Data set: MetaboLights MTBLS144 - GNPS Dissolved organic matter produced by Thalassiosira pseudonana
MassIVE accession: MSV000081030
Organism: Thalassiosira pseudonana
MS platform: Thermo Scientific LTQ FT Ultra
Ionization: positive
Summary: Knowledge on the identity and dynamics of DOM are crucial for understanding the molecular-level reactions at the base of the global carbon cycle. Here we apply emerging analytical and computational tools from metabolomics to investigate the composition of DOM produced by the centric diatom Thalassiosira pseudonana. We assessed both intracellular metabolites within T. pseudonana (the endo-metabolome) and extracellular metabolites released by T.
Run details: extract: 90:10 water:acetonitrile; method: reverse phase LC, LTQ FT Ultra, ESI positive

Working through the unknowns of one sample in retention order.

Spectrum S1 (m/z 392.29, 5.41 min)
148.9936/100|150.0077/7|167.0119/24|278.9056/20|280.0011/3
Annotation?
Likely siloxane background ion. A better scan would help confirm this. (p = 0.93)

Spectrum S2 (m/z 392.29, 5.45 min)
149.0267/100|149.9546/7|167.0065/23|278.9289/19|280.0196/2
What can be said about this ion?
Likely siloxane background ion. A better scan would help confirm this. (p = 0.93)

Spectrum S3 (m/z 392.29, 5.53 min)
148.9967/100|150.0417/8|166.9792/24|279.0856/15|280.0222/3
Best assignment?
Likely siloxane background ion. A better scan would help confirm this. (p = 0.93)

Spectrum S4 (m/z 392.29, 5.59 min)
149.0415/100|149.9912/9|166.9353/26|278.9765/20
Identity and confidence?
Likely siloxane background ion. A better scan would help confirm this. (p = 0.93)

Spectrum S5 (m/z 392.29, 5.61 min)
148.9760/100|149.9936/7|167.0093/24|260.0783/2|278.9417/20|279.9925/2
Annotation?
Likely siloxane background ion. A better scan would help confirm this. (p = 0.93)

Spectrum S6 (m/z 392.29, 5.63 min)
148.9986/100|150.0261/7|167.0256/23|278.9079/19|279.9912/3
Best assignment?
Likely siloxane background ion. A better scan would help confirm this. (p = 0.93)

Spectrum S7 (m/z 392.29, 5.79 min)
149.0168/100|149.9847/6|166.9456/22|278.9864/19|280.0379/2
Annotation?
Likely siloxane background ion. A better scan would help confirm this. (p = 0.93)

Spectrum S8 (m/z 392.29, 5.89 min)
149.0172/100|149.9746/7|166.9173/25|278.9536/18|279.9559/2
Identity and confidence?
Likely siloxane background ion. A better scan would help confirm this. (p = 0.93)

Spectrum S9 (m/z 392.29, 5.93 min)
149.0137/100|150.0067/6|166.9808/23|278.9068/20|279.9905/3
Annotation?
Likely siloxane background ion. A better scan would help confirm this. (p = 0.93)

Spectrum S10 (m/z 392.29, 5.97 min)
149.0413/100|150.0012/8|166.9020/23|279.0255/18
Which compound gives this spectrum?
Likely siloxane background ion. A better scan would help confirm this. (p = 0.93)

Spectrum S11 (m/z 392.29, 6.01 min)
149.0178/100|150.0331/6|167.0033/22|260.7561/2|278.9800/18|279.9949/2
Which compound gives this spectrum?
Likely siloxane background ion. A better scan would help confirm this. (p = 0.93)

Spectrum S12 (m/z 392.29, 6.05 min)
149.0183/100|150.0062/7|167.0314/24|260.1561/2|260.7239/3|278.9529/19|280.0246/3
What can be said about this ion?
Likely siloxane background ion. A better scan would help confirm this. (p = 0.93)

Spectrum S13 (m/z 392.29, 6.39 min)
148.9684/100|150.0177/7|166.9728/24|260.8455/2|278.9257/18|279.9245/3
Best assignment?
Likely siloxane background ion. A better scan would help confirm this. (p = 0.93)

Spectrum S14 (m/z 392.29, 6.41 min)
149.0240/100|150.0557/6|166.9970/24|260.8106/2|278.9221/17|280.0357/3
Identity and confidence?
Likely siloxane background ion. A better scan would help confirm this. (p = 0.93)

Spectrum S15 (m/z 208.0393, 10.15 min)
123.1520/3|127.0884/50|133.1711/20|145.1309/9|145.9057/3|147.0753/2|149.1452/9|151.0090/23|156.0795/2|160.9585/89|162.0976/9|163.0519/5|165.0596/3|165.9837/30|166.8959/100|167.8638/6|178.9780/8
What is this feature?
Likely inorganic or metal-containing ion. A better scan would help confirm this. (p = 0.78)
